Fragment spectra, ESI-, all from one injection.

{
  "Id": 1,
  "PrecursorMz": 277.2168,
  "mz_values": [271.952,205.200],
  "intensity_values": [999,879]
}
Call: Best ion formula, uncertain: C18H29O2-. This scan alone may not settle the call. Retention time: 2.4 min. CE 20.

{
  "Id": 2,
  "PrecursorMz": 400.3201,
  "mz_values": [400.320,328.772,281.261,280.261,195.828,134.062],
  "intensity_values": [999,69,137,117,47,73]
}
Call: Best ion formula, uncertain: C26H42NO2-. This ion alone may not settle the call. Retention time: 2.6 min. CE 20.

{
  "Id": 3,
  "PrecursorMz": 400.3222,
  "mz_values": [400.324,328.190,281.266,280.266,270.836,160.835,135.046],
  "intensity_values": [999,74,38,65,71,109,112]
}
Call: Best ion formula, uncertain: C26H42NO2-. This ion alone may not settle the call. Retention time: 2.6 min. CE 20.

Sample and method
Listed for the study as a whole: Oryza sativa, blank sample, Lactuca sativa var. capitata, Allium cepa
Acquired on: Waters Xevo G2 Q-Tof
This injection: growth med: soil (promix and vermiculite); organism: Cucurbita maxima; tissue: leaf, stem; cultivar: Ebisu
Project: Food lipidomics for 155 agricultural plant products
